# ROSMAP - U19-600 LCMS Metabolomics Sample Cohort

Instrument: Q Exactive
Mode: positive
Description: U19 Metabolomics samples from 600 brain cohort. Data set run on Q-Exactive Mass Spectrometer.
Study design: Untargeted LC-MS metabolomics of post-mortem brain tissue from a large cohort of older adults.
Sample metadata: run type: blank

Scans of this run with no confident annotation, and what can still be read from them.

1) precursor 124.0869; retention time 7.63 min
54.0345: 20 "C3H4N+ loss of C3H6N2"
56.0502: 9 "C3H6N+ loss of C3H4N2"
68.0501: 7
81.0452: 124 "C4H5N2+ loss of C2H5N"
82.0531: 73
83.0565: 18
83.0609: 144 "C4H7N2+ loss of C2H3N"
84.0449: 181
91.8862: 11
91.8891: 13
95.0604: 8 "C5H7N2+ loss of CH3N"
96.0686: 8
97.0763: 8 "C5H9N2+ loss of HCN"
107.0606: 25 "C6H7N2+ loss of NH3"
124.0869: 999 "precursor"
Annotation: Composition C6H10N3+; not identified further.

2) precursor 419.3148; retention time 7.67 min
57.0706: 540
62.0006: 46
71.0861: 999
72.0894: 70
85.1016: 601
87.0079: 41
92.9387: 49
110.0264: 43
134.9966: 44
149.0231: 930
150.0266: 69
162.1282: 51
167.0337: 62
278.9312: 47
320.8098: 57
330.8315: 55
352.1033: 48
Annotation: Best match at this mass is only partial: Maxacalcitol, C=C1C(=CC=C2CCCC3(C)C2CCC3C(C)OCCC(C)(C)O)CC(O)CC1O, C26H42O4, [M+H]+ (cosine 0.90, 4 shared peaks). Candidate ion formulas, none certain: C26H43O4+ (64% of fragment height). Top candidate: [M+H]+ of C26H42O4. Assuming C26H43O4+: fragment formulas: 167.0337 C8H7O4+, 149.0231 C8H5O3+, 87.0079 C3H3O3+, 85.1016 C6H13+, 71.0861 C5H11+, 57.0706 C4H9+.

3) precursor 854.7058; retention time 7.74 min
54.9655: 40
55.0550: 39
59.9473: 34
60.0450: 34
67.0548: 40 "C5H7+"
69.0706: 43 "C5H9+"
81.0705: 47 "C6H9+"
95.0859: 55 "C7H11+"
97.9092: 33
168.8316: 33
195.9528: 35
251.2653: 36
252.2681: 177 "C17H34N+"
264.2681: 999 "C18H34N+"
265.2713: 220
299.9675: 37
464.1404: 43
664.0239: 43
Annotation: Ion formula probably C50H96NO9+.

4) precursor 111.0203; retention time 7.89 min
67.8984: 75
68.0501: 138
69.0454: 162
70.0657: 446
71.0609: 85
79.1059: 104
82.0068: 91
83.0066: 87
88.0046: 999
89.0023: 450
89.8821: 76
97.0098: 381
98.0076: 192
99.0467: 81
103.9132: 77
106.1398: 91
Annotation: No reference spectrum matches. No confident formula.

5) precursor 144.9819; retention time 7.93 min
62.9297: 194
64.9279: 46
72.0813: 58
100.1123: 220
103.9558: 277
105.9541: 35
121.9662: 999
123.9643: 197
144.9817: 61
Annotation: Likely inorganic or metal-containing ion.

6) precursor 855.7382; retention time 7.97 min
52.0773: 31
91.8858: 34
91.8884: 128
199.9281: 34
252.2679: 60
264.2680: 999 "C18H34N+"
265.2713: 151
282.2793: 73 "C18H36NO+"
357.1120: 41
426.0971: 35
456.6640: 39
474.4574: 38
824.4778: 39
839.7295: 43
Annotation: Ion formula probably C50H99N2O8+. This ion alone may not settle the call.

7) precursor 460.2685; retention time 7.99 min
54.9040: 67
74.0531: 64
82.0987: 67
91.8890: 197
95.9470: 68
104.9087: 70
119.0857: 999 "C9H11+"
135.0803: 284 "C9H11O+"
188.8158: 69
252.1038: 82
265.8171: 97
356.8929: 82
402.8704: 78
Annotation: Ion formula probably C26H38NO6+. This scan alone may not settle the call.

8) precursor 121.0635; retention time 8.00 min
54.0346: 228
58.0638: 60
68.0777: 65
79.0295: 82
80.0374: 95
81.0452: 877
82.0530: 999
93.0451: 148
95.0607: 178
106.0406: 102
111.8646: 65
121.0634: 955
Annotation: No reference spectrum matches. No confident formula.

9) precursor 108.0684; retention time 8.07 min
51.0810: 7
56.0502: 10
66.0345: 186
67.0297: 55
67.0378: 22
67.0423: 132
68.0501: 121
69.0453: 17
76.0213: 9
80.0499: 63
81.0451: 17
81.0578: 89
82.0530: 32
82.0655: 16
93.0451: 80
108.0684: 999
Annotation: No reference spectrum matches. No confident formula. Losses from the precursor: HCN to 81.0578.

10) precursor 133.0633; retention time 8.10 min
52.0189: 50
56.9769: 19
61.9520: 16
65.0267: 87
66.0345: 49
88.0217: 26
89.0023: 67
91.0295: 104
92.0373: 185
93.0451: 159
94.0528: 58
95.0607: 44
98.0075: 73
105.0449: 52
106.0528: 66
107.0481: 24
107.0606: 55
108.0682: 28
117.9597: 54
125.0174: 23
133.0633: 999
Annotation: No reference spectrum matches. No confident formula. Losses from the precursor: HCN to 106.0528.

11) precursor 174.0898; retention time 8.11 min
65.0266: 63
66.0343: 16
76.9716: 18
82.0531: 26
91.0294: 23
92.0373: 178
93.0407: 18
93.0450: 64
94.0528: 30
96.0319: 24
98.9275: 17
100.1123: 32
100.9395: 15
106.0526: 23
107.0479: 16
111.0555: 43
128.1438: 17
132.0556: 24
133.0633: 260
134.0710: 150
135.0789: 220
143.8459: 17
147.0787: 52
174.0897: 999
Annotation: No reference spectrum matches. No confident formula. Losses from the precursor: HCN to 147.0787.

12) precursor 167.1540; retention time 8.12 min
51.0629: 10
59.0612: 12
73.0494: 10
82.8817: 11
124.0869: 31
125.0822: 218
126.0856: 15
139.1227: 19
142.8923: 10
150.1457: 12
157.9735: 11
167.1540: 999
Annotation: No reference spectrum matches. No confident formula.

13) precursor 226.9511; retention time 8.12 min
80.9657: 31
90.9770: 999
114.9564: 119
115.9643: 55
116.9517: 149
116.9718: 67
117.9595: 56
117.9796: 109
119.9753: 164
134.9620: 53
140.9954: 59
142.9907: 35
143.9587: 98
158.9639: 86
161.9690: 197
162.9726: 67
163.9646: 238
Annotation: Likely inorganic or metal-containing ion.

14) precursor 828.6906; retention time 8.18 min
82.0656: 51 "C5H8N+"
91.8877: 88
252.2678: 149
264.2681: 999 "C18H34N+"
265.2713: 260
282.2788: 56 "C18H36NO+"
511.9000: 31
741.2833: 35
Annotation: C48H94NO9+; most likely C48H93NO9 as [M+H]+. No structure assigned. Likely class: Sphingolipids. This scan alone may not settle the call.
Chance of each structure for C48H93NO9 [M+H]+: CCCCCCCCCCCCCC=CC(O)C(COC1OC(CO)C(O)C(O)C1O)NC(=O)OCCCCCCCCCCCCCCCCCCCCCCC (0.15); none of these (0.85)

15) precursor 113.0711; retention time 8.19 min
58.0658: 16
59.0610: 25 "C2H7N2+ loss of C3H2O"
60.0450: 19 "C2H6NO+ loss of C3H3N"
69.0453: 452 "C3H5N2+ loss of C2H4O"
70.0657: 41 "C4H8N+ loss of HNCO"
72.0814: 51
74.0970: 15
83.0608: 36 "C4H7N2+ loss of CH2O"
96.0810: 57
113.0710: 999 "precursor"
Annotation: Tentatively OCCn1ccnc1 (C5H8N2O, [M+H]+). Likely class: Azoles.
Chance of each structure for C5H8N2O [M+H]+: OCCn1ccnc1 (0.56); none of these (0.44)

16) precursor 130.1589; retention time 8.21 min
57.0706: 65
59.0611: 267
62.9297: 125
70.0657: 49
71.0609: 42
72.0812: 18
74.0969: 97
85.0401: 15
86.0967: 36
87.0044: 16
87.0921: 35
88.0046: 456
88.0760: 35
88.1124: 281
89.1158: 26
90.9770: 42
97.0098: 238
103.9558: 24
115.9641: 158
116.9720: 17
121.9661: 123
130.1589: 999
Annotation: Composition C8H20N+; not identified further. Some main peaks are unassigned, so the spectrum may be mixed.

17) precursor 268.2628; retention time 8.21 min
55.0549: 123 "C4H7+"
57.0706: 204 "C4H9+"
60.0451: 212 "C2H6NO+"
69.0704: 378 "C5H9+"
71.0861: 146 "C5H11+"
81.0703: 28 "C6H9+"
83.0860: 348 "C6H11+"
84.0892: 30
85.1017: 99 "C6H13+"
86.0967: 18
90.9770: 541
95.0858: 30 "C7H11+"
97.1015: 214 "C7H13+"
98.1047: 28
100.1122: 22 "C6H14N+"
111.1170: 167 "C8H15+"
112.1203: 20
114.1277: 19
123.1165: 20
125.1323: 75 "C9H17+"
158.9639: 108
167.0818: 32
209.2255: 39
226.2166: 21
226.2524: 485 "C15H32N+ loss of C2H2O"
227.2559: 88
230.8259: 20
268.2628: 999 "precursor"
Annotation: Ion formula probably C17H34NO+.
Chance of each structure for C17H33NO [M+H]+: N-[(E)-pentadec-2-enyl]acetamide, CCCCCCCCCCCCC=CCNC(C)=O (0.28); none of these (0.72)

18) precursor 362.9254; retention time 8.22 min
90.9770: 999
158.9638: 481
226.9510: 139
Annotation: Reads as salt cluster ion (C5H5O10Na6+).

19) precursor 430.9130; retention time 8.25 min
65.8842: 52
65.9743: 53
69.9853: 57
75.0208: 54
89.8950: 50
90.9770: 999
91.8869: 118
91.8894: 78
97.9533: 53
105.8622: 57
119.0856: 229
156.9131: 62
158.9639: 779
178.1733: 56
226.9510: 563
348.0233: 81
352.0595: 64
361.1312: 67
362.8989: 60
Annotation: Reads as salt cluster ion (C6H6O12Na7+).
